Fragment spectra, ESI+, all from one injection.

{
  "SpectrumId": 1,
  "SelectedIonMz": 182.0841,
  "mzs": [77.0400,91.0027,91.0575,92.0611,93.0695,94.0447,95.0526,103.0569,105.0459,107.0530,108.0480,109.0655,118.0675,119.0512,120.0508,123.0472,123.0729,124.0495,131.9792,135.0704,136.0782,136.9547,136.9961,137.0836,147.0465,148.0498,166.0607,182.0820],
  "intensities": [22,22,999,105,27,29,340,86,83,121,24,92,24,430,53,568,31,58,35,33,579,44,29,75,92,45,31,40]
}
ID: Neutral losses: CH2O2 to 136.0782, C2H5NO2 to 107.0530. Tentative formulas, best first: C6H16NO3S+ (49% of fragment height). The first would be C6H15NO3S as [M+H]+. Assuming C6H16NO3S+: peaks explained: 147.0465 C6H11O2S+, 136.0782 C5H14NOS+, 123.0472 C4H11O2S+, 107.0530 C4H11OS+, 103.0569 C5H11S+, 91.0575 C4H11S+. It comes off at 22 s.

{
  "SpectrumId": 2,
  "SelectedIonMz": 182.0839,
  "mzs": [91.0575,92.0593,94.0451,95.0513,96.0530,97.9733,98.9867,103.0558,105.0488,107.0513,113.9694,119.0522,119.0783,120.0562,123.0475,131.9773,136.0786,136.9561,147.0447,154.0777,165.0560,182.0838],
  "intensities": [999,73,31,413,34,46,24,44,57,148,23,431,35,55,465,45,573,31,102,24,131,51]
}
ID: Neutral losses: CH2O2 to 136.0786, C2H5NO2 to 107.0513. Tentative formulas, best first: C6H16NO3S+ (43% of fragment height). The first would be C6H15NO3S as [M+H]+. Assuming C6H16NO3S+: fragment formulas: 136.0786 C5H14NOS+, 123.0475 C4H11O2S+, 119.0522 C5H11OS+, 91.0575 C4H11S+. It comes off at 23 s.

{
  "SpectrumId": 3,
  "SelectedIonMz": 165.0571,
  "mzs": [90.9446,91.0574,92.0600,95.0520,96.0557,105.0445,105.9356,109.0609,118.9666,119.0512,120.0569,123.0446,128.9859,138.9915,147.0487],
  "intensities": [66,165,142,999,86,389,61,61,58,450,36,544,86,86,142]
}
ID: Neutral losses: CH2O2 to 119.0512, C2H2O3 to 91.0574. It comes off at 26 s.

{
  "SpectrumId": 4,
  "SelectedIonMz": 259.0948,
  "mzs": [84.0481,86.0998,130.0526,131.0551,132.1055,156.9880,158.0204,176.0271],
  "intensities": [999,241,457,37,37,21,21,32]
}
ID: Ion formula probably C10H15N2O6+. This scan alone may not settle the call. Much of the strong signal is not assigned to this ion. It comes off at 26 s.

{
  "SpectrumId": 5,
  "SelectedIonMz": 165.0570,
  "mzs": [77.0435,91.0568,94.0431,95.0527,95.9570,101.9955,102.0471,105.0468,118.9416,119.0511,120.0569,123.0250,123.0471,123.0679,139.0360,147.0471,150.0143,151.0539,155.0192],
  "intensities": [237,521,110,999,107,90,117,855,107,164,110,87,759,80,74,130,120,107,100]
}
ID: Neutral losses: H2O to 147.0471, C2H2O to 123.0471, CH2O2 to 119.0511, C2H2O3 to 91.0568. It comes off at 27 s.

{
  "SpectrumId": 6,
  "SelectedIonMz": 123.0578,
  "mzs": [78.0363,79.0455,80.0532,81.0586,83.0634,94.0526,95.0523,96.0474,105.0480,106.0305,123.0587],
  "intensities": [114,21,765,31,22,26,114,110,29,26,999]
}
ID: Neutral losses: HCN to 96.0474, HNCO to 80.0532, CH3NO to 78.0363. It comes off at 28 s.

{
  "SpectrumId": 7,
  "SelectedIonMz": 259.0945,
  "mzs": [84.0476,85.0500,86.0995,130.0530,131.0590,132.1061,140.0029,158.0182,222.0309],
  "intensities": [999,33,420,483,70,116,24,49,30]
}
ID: Ion formula probably C10H15N2O6+. This scan alone may not settle the call. Much of the strong signal is not assigned to this ion. It comes off at 28 s.

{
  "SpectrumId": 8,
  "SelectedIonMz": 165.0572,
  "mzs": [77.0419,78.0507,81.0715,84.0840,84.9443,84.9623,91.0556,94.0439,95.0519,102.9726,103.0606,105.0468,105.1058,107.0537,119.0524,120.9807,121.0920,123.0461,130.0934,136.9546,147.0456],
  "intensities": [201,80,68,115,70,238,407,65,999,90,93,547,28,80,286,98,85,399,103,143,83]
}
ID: Neutral losses: C2H2O to 123.0461, CH2O2 to 119.0524. Small ions: 91.0556 C7H7+. Often a marker: 91.0556 (benzyl or tropylium); isomers are possible. It comes off at 28 s.

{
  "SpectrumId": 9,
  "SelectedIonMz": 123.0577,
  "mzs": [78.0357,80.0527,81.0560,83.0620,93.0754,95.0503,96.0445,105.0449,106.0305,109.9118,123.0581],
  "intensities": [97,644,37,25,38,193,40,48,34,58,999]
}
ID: Neutral losses: HNCO to 80.0527, CH3NO to 78.0357. Small ions: 95.0503 C6H7O+. It comes off at 29 s.

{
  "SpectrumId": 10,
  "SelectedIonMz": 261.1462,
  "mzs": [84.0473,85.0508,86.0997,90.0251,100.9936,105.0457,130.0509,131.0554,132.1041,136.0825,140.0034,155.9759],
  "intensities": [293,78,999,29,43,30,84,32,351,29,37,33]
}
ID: The ion is C11H21N2O5+. This scan alone may not settle the call. Much of the strong signal is not assigned to this ion. It comes off at 29 s.

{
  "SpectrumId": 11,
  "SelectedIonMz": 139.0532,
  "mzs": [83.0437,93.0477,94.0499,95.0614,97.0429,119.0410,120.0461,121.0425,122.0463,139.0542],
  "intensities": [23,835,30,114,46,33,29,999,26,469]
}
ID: Neutral losses: H2O to 121.0425, CH2O2 to 93.0477. Tentative formulas, best first: C3H11N2O2S+ (47% of fragment height). The first would be C3H10N2O2S as [M+H]+. Assuming C3H11N2O2S+: fragments: 121.0425 C3H9N2OS+, 93.0477 C2H9N2S+. It comes off at 30 s.

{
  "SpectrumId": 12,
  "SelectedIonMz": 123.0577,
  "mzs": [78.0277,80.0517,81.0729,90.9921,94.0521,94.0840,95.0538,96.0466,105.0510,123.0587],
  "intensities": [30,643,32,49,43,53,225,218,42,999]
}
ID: Neutral losses: HCN to 96.0466, HNCO to 80.0517. It comes off at 31 s.

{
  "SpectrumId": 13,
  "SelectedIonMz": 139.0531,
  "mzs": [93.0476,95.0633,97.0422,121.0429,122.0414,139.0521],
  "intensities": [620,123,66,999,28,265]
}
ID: Neutral losses: H2O to 121.0429, CO2 to 95.0633, CH2O2 to 93.0476. Tentative formulas, best first: C3H11N2O2S+ (70% of fragment height). The first would be C3H10N2O2S as [M+H]+. Assuming C3H11N2O2S+: assigned ions: 121.0429 C3H9N2OS+, 93.0476 C2H9N2S+. It comes off at 32 s.

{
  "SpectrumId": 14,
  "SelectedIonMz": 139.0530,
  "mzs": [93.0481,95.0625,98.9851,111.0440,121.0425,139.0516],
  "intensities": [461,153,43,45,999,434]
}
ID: Neutral losses: H2O to 121.0425, CO2 to 95.0625, CH2O2 to 93.0481. Tentative formulas, best first: C3H11N2O2S+ (67% of fragment height). The first would be C3H10N2O2S as [M+H]+. Assuming C3H11N2O2S+: main product ions: 121.0425 C3H9N2OS+, 93.0481 C2H9N2S+. It comes off at 33 s.

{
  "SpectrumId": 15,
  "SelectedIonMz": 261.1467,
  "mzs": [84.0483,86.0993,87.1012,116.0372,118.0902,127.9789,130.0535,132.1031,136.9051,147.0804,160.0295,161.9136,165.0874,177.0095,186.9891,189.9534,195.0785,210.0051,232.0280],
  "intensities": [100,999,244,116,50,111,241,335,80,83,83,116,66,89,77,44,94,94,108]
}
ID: Ion formula probably C11H21N2O5+. This scan alone may not settle the call. Much of the strong signal is not assigned to this ion. It comes off at 34 s.

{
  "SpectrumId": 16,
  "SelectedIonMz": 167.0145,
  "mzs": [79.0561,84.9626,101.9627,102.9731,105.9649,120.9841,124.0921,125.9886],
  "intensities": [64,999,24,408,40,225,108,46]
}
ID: Reads as inorganic or metal-containing ion. Confidence 0.80. It comes off at 42 s.

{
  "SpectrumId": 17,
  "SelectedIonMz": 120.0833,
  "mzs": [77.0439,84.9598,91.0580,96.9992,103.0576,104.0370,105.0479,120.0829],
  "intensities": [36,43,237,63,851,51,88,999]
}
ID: Ion formula probably C5H14NS+. The call may need more than this one scan. Confidence 0.62. It comes off at 46 s.
Annotated peaks: 91.0580 C4H11S+ (loss of CH3N) | 103.0576 C5H11S+ (loss of NH3)

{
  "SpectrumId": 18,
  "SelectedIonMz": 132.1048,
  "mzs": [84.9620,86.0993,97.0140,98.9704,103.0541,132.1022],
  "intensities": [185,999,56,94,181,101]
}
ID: Neutral losses: CH2O2 to 86.0993. It comes off at 47 s.

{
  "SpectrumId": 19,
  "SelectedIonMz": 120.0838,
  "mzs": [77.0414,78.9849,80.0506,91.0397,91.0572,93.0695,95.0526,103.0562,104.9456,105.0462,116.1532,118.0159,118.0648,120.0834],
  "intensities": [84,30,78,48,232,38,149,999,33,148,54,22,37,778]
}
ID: Ion formula probably C5H14NS+. The call may need more than this one scan. It comes off at 47 s.

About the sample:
Instrument: maXis
Study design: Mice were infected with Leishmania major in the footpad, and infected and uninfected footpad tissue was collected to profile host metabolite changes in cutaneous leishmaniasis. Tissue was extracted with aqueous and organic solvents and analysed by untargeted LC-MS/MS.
Sample metadata: run type: pooled QC
Title: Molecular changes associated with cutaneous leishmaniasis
